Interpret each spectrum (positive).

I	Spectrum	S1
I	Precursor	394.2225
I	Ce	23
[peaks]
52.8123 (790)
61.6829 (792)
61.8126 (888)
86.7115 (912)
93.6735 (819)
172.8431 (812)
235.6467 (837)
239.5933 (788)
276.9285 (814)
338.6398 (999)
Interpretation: Ion formula probably C21H32NO6+. This ion alone may not settle the call. Some main peaks are unassigned, so the spectrum may be mixed. Eluted at 26.4 min.

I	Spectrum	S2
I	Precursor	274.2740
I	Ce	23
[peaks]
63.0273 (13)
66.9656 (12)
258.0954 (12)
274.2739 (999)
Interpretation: Ion formula probably C16H36NO2+. Eluted at 26.5 min.

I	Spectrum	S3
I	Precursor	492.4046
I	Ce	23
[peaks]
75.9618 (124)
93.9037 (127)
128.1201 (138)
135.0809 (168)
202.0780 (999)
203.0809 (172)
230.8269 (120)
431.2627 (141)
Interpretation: Ion formula probably C30H54NO4+. This scan alone may not settle the call. Eluted at 26.4 min.

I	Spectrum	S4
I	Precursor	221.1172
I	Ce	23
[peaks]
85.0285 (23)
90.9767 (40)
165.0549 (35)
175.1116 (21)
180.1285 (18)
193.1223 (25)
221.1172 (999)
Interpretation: Ion formula C13H17O3+; adduct and structure open. This scan alone may not settle the call. Estimated probability 0.95. Eluted at 26.5 min.
Peaks: 85.0285 = C4H5O2+; 165.0549 = C9H9O3+; 175.1116 = C12H15O+; 193.1223 = C12H17O2+; 221.1172 = C13H17O3+ (precursor)

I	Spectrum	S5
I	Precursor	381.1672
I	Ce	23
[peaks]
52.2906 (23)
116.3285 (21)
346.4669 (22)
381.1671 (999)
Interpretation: Ion formula probably C21H26NaO5+. This ion alone may not settle the call. Eluted at 26.4 min.

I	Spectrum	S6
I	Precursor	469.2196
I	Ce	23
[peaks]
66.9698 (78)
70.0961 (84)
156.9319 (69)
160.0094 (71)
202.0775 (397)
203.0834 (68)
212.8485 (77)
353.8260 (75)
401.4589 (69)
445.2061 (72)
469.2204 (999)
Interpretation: Tentative formulas, best first: C21H38ClO9+ 0.11. Eluted at 26.4 min.

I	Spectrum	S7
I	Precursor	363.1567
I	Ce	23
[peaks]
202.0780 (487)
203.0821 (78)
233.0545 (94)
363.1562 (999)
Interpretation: Ion formula probably C21H24NaO4+. This ion alone may not settle the call. Eluted at 26.4 min.

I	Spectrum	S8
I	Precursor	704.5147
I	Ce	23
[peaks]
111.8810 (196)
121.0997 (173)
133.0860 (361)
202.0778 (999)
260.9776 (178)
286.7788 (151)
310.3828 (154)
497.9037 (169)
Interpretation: Ion formula probably C34H74NO13+. This scan alone may not settle the call. Estimated probability 0.69. Eluted at 26.4 min.
Peaks: 133.0860 = C6H13O3+; 202.0778 = C16H10+•

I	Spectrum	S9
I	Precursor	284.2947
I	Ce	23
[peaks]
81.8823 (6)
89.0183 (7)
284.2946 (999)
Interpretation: Ion formula probably C18H38NO+. This scan alone may not settle the call. Eluted at 26.5 min.

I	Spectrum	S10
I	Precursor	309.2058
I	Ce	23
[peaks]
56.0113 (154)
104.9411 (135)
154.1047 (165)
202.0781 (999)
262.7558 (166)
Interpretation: Ion formula probably C18H29O4+. Some main peaks are unassigned, so the spectrum may be mixed. Eluted at 26.4 min.

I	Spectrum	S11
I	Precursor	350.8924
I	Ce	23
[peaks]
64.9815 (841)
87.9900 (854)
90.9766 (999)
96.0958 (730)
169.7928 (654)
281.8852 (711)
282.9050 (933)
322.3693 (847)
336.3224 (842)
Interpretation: Reads as inorganic or metal-containing ion. This scan alone may not settle the call. Estimated probability 0.78. Eluted at 26.4 min.

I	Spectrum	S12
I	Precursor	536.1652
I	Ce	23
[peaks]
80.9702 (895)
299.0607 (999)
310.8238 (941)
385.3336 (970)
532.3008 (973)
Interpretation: Reads as siloxane background ion. This scan alone may not settle the call. Estimated probability 0.93. Eluted at 26.5 min.

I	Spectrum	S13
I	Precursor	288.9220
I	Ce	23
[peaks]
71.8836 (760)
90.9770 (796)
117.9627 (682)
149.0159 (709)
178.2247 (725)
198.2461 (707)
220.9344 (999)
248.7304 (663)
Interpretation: Reads as inorganic or metal-containing ion. Estimated probability 0.65. Eluted at 26.4 min.

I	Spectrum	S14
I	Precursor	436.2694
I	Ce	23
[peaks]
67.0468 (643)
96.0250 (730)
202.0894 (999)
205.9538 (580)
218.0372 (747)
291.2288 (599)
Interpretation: Ion formula probably C24H38NO6+. This scan alone may not settle the call. Some main peaks are unassigned, so the spectrum may be mixed. Eluted at 26.4 min.

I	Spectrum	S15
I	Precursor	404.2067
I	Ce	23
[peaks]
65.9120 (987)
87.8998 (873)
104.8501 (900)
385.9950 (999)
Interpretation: Ion formula probably C22H30NO6+. Some main peaks are unassigned, so the spectrum may be mixed. Eluted at 26.5 min.

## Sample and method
Source: Homo sapiens
MS platform: Thermo Orbitrap Exploris 240
Run details: time: 24 hours post infection; strain: HFF-hTERT fibroblasts; treatment: mock infection; material: cultured fibroblast cells; infection status: Uninfected; sample source: Primary human fibroblast cells (HFF)
Project: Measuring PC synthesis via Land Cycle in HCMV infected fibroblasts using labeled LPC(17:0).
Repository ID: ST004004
